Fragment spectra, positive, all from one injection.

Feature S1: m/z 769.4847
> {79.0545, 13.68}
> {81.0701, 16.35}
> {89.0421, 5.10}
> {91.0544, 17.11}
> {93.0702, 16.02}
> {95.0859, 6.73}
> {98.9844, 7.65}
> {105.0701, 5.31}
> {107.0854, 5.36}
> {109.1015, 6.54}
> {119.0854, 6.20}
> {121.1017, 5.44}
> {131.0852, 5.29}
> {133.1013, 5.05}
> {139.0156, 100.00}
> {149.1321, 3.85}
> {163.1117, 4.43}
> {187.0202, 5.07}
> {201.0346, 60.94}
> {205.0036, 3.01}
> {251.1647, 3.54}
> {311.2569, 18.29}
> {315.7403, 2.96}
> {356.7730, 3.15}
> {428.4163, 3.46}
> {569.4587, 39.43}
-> Low-mass fragments fit 133.1013 C10H13+, 131.0852 C10H11+, 121.1017 C9H13+, 119.0854 C9H11+, 109.1015 C8H13+, 107.0854 C8H11+, 105.0701 C8H9+, 95.0859 C7H11+, 93.0702 C7H9+, 91.0544 C7H7+, 81.0701 C6H9+, 79.0545 C6H7+. Commonly read as 91.0544 (benzyl or tropylium), though other structures fit. No formula scored well. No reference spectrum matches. Observed at 666 s.

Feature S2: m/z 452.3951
> {85.1016, 1.10}
> {89.0598, 100.00}
> {107.0703, 4.11} (C4H11O3+)
> {133.0860, 79.25}
> {151.0963, 7.65} (C6H15O4+)
> {177.1123, 10.69}
> {195.1232, 4.54} (C8H19O5+)
> {239.1491, 94.38} (C10H23O6+)
> {249.2352, 1.08}
> {327.1720, 1.31}
> {395.6643, 1.26}
> {447.3487, 2.18}
-> Likely CCCCCCCCCCCCCCOCCOCCOCCOCCOCCO or a close isomer (C24H50O6, [M+NH4]+). Likely class: Organooxygen compounds. Confidence 0.75. Observed at 675 s.
Candidates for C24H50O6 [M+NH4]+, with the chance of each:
- CCCCCCCCCCCCCCOCCOCCOCCOCCOCCO (0.75)
- not listed (0.25)

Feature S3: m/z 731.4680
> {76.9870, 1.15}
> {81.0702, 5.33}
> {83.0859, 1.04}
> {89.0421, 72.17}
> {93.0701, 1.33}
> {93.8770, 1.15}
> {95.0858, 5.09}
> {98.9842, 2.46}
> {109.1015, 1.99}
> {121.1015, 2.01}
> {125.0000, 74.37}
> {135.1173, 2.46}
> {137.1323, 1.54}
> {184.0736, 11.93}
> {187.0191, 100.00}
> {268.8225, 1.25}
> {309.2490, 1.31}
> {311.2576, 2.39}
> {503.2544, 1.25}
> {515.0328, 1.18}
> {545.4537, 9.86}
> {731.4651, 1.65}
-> Low-mass fragments fit 95.0858 C7H11+, 81.0702 C6H9+. No formula scored well. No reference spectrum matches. Observed at 689 s.

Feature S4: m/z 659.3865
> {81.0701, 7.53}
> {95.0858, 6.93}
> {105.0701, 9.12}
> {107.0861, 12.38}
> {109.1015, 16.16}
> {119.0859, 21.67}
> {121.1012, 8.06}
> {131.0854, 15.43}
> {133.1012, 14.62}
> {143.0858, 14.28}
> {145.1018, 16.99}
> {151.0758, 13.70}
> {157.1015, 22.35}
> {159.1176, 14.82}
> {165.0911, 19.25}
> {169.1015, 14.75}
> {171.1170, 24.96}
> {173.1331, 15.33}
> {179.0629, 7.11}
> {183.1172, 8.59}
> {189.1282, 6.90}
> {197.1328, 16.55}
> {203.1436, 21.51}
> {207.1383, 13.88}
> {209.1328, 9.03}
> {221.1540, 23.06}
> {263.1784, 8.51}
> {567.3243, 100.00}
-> Low-mass fragments fit 173.1331 C13H17+, 171.1170 C13H15+, 169.1015 C13H13+, 157.1015 C12H13+, 151.0758 C9H11O2+, 145.1018 C11H13+, 143.0858 C11H11+, 133.1012 C10H13+, 131.0854 C10H11+, 121.1012 C9H13+, 119.0859 C9H11+, 109.1015 C8H13+, 107.0861 C8H11+, 105.0701 C8H9+, 95.0858 C7H11+, 81.0701 C6H9+. Tentative formulas, best first: C31H55N4O11+ 0.23. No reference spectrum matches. Observed at 701 s.

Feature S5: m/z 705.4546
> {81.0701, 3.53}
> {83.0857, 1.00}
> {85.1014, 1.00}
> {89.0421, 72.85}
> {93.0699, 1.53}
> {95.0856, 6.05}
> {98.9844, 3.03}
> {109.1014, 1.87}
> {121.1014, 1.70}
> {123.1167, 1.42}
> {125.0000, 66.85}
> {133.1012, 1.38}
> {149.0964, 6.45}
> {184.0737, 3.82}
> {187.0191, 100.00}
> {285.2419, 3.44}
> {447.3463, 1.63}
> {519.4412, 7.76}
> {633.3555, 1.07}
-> Low-mass fragments fit 149.0964 C10H13O+, 95.0856 C7H11+. No formula scored well. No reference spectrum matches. Observed at 639 s.

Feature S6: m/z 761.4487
> {149.0209, 1.23}
> {230.9934, 1.54}
> {249.0048, 1.71}
> {285.2425, 5.42} (C17H33O3+)
> {307.2246, 1.63}
> {325.2343, 16.81} (C17H34NaO4+)
> {535.4340, 100.00} (C31H60NaO5+)
> {551.2506, 9.07} (C23H44NaO11S+)
> {761.4488, 10.03} (precursor)
-> Probably SQDG 28:0, C37H70O12S, as [M+Na]+. Confidence 0.77. Observed at 690 s.

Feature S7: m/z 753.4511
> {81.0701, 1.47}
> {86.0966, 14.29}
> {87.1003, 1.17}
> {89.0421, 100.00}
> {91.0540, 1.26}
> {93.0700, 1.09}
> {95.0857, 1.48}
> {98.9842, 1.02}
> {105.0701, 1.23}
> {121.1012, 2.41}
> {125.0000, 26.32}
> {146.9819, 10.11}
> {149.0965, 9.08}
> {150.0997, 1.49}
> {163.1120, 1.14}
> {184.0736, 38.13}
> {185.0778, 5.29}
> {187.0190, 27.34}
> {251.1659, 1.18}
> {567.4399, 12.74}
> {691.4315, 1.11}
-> Low-mass fragments fit 149.0965 C10H13O+, 86.0966 C5H12N+. No formula scored well. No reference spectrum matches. Observed at 662 s.

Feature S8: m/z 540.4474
> {81.0706, 1.41}
> {87.0443, 3.03}
> {89.0599, 100.00}
> {107.0708, 2.11}
> {121.9888, 1.36}
> {133.0861, 79.98}
> {141.9039, 1.46}
> {177.1125, 20.42}
> {221.1408, 2.02}
> {239.1485, 2.80}
> {283.1764, 1.94}
> {311.3701, 1.70}
> {327.2016, 41.38} (C14H31O8+)
> {447.3452, 2.33}
-> [M+NH4]+ of C28H58O8; a weak lead is CCCCCCCCCCCCCCOCCOCCOCCOCCOCCOCCOCCO or something close to it. Likely class: Organooxygen compounds. Confidence 0.61. Observed at 674 s.
Candidates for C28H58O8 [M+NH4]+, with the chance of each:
- CCCCCCCCCCCCCCOCCOCCOCCOCCOCCOCCOCCO (0.61)
- not listed (0.39)

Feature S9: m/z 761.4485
> {149.0213, 1.50}
> {230.9931, 2.21}
> {249.0042, 2.00}
> {285.2435, 2.61}
> {307.2235, 2.17}
> {325.2350, 18.51} (C17H34NaO4+)
> {341.0520, 1.34}
> {535.4338, 100.00} (C31H60NaO5+)
> {551.2507, 10.05}
> {761.4489, 7.70} (precursor)
-> Probably SQDG 28:0, C37H70O12S, as [M+Na]+. Confidence 0.77. Observed at 696 s.

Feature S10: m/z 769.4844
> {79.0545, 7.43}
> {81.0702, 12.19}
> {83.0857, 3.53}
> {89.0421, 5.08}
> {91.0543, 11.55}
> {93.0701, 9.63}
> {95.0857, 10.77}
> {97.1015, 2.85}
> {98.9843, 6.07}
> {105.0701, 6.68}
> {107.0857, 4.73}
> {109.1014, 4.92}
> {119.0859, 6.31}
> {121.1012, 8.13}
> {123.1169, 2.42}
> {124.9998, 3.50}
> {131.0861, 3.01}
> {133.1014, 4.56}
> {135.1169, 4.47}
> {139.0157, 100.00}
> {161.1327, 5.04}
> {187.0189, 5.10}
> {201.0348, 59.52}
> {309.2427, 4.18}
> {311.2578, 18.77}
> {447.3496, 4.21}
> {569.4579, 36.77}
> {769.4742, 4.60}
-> Low-mass fragments fit 161.1327 C12H17+, 121.1012 C9H13+, 119.0859 C9H11+, 105.0701 C8H9+, 95.0857 C7H11+, 93.0701 C7H9+, 91.0543 C7H7+, 81.0702 C6H9+, 79.0545 C6H7+. No formula scored well. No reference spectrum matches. Observed at 655 s.

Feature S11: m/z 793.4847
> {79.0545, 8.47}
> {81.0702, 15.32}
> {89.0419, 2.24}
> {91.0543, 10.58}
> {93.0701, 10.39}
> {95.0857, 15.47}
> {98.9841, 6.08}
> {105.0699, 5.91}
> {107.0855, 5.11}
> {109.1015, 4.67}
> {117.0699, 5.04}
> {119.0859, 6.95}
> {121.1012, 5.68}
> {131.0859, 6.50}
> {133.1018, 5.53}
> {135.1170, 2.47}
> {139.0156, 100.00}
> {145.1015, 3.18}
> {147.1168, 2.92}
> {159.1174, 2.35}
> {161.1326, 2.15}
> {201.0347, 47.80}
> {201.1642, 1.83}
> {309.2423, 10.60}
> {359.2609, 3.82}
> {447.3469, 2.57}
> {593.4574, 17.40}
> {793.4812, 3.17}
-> Low-mass fragments fit 133.1018 C10H13+, 131.0859 C10H11+, 121.1012 C9H13+, 119.0859 C9H11+, 117.0699 C9H9+, 107.0855 C8H11+, 105.0699 C8H9+, 95.0857 C7H11+, 93.0701 C7H9+, 91.0543 C7H7+, 81.0702 C6H9+, 79.0545 C6H7+. No formula scored well. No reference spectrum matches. Observed at 665 s.

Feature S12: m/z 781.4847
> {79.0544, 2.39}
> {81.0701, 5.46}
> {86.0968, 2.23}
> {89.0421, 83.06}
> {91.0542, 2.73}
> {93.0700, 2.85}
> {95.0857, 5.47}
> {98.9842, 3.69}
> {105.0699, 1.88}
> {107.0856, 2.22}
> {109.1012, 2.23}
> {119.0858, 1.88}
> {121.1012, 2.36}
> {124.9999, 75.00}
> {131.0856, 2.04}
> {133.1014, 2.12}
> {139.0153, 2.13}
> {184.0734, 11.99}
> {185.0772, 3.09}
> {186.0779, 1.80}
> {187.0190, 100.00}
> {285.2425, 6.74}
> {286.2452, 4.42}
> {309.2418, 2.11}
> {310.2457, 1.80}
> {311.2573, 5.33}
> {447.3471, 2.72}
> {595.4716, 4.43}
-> Low-mass fragments fit 95.0857 C7H11+, 81.0701 C6H9+. No formula scored well. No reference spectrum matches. Observed at 640 s.

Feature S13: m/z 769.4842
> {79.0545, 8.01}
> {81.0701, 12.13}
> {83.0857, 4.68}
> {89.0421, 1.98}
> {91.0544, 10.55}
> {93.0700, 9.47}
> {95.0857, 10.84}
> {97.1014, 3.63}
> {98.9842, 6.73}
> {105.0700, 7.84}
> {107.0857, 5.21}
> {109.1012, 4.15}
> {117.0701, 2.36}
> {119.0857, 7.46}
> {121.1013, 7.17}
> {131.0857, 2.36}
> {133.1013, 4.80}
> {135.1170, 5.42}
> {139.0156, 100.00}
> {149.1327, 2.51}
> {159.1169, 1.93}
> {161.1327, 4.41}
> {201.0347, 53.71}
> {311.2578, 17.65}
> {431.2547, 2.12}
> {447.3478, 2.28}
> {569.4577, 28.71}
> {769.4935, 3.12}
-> Low-mass fragments fit 135.1170 C10H15+, 121.1013 C9H13+, 119.0857 C9H11+, 107.0857 C8H11+, 105.0700 C8H9+, 95.0857 C7H11+, 93.0700 C7H9+, 91.0544 C7H7+, 81.0701 C6H9+, 79.0545 C6H7+. No formula scored well. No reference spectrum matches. Observed at 642 s.

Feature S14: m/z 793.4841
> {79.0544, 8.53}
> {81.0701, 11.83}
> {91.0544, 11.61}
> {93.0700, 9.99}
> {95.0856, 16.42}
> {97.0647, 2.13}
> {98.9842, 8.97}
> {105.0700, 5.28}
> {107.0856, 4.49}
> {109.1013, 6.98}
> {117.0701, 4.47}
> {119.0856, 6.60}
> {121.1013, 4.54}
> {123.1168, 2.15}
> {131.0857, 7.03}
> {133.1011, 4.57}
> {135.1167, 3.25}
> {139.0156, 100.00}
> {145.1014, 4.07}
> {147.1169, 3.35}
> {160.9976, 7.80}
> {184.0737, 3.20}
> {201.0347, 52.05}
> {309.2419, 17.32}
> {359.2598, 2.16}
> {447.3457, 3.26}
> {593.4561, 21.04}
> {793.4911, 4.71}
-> Low-mass fragments fit 131.0857 C10H11+, 119.0856 C9H11+, 109.1013 C8H13+, 105.0700 C8H9+, 95.0856 C7H11+, 93.0700 C7H9+, 91.0544 C7H7+, 81.0701 C6H9+, 79.0544 C6H7+. No formula scored well. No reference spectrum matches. Observed at 646 s.

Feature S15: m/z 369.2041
> {81.0700, 20.57} (C6H9+)
> {83.0857, 25.64} (C6H11+)
> {91.0542, 25.57} (C7H7+)
> {93.0698, 19.31} (C7H9+)
> {95.0855, 27.97} (C7H11+)
> {105.0700, 17.57} (C8H9+)
> {107.0859, 22.86} (C8H11+)
> {109.1012, 60.99} (C8H13+)
> {121.1007, 15.16} (C9H13+)
> {133.1008, 14.46} (C10H13+)
> {135.1168, 14.41} (C10H15+)
> {137.0955, 16.31} (C9H13O+)
> {149.0955, 16.30} (C10H13O+)
> {149.1326, 25.15} (C11H17+)
> {163.1484, 14.48} (C12H19+)
> {167.1439, 19.91} (C11H19O+)
> {191.0838, 13.64}
> {225.0537, 21.59}
> {263.1436, 18.48} (C19H19O+)
> {273.1268, 20.84}
> {276.1145, 24.12}
> {285.0906, 18.01}
> {291.1386, 20.25}
> {308.1534, 14.48}
> {324.3250, 100.00}
> {336.1519, 22.34}
> {341.1708, 21.72}
> {354.1617, 48.29}
-> Ion formula probably C21H30NaO4+. A better scan would help confirm this. Confidence 0.86. Observed at 654 s.

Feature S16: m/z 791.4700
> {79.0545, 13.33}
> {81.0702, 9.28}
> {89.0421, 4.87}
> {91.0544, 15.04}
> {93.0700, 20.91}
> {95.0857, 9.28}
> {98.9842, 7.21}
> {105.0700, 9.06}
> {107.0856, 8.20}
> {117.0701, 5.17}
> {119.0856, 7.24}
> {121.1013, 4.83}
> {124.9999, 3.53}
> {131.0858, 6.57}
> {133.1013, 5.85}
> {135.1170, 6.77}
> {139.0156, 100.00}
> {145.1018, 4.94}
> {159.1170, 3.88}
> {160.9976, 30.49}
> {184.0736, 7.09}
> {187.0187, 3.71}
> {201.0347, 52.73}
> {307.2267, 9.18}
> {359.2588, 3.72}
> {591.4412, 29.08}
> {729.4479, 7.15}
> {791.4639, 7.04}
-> Low-mass fragments fit 135.1170 C10H15+, 133.1013 C10H13+, 131.0858 C10H11+, 119.0856 C9H11+, 117.0701 C9H9+, 107.0856 C8H11+, 105.0700 C8H9+, 95.0857 C7H11+, 93.0700 C7H9+, 91.0544 C7H7+, 81.0702 C6H9+, 79.0545 C6H7+. Commonly read as 91.0544 (benzyl or tropylium), though other structures fit. No formula scored well. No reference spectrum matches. Observed at 654 s.

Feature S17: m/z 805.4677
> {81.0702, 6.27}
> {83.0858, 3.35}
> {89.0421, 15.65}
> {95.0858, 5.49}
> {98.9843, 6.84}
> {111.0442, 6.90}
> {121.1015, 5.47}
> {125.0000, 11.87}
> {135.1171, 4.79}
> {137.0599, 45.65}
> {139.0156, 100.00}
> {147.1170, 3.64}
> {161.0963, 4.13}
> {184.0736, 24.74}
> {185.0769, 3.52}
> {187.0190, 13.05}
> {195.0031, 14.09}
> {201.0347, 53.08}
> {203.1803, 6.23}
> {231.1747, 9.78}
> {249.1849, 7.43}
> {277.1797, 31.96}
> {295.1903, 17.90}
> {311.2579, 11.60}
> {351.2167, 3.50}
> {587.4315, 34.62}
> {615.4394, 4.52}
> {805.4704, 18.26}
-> Low-mass fragments fit 137.0599 C8H9O2+, 121.1015 C9H13+, 111.0442 C6H7O2+, 95.0858 C7H11+, 81.0702 C6H9+. No formula scored well. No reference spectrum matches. Observed at 652 s.

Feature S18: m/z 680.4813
> {327.0769, 10.68}
> {347.6704, 1.10}
> {383.1413, 30.79} (C22H24O4P+)
> {439.2037, 56.93} (C26H32O4P+)
> {482.5724, 1.08}
> {495.2664, 100.00} (C30H40O4P+)
> {551.3296, 55.22} (C34H48O4P+)
> {607.3920, 61.43} (C38H56O4P+)
> {663.4547, 34.79} (C42H64O4P+)
-> [M+NH4]+ of C42H63O4P, probably Tris(2,4-di-tert-butylphenyl)phosphate, CC(C)(C)c1ccc(OP(=O)(Oc2ccc(C(C)(C)C)cc2C(C)(C)C)Oc2ccc(C(C)(C)C)cc2C(C)(C)C)c(C(C)(C)C)c1. Likely class: Organic phosphoric acids and derivatives. Confidence 0.84. Observed at 684 s.
Candidates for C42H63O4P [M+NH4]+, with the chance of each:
- Tris(2,4-di-tert-butylphenyl)phosphate, CC(C)(C)c1ccc(OP(=O)(Oc2ccc(C(C)(C)C)cc2C(C)(C)C)Oc2ccc(C(C)(C)C)cc2C(C)(C)C)c(C(C)(C)C)c1 (0.84)
- not listed (0.16)

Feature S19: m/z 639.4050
> {95.0493, 3.64}
> {105.0697, 5.45} (C8H9+)
> {107.0857, 3.31}
> {117.0909, 3.36}
> {119.0857, 4.98} (C9H11+)
> {121.1013, 16.60} (C9H13+)
> {123.0808, 3.31}
> {145.1015, 3.61}
> {149.0963, 100.00} (C10H13O+)
> {151.0756, 4.24} (C9H11O2+)
> {157.1017, 3.35}
> {159.0805, 4.12} (C11H11O+)
> {165.0909, 6.61} (C10H13O2+)
> {171.1174, 3.45}
> {173.0959, 3.51}
> {185.0965, 6.99} (C13H13O+)
> {195.1176, 3.60}
> {203.1436, 5.90} (C14H19O+)
> {207.1181, 3.26}
> {215.1435, 34.01} (C15H19O+)
> {221.1538, 8.89} (C14H21O2+)
> {223.1119, 15.19} (C16H15O+)
> {255.1756, 6.82}
> {281.1892, 12.82}
> {345.2224, 6.96} (C25H29O+)
> {481.2937, 3.37}
> {547.3422, 5.27} (C35H47O5+)
> {639.4097, 14.22} (precursor)
-> Ion formula probably C42H55O5+. Confidence 0.58. Observed at 700 s.

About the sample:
Organism or sample type: Pseudo-nitzschia galaxiae
Instrument: Q-Exactive
Study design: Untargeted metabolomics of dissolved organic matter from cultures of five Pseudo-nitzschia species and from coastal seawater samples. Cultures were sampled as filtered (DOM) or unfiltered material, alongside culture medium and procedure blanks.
Material: culture dissolved organic matter
Extract: unfiltered
Title: Pseudonitzschia Metabolomes
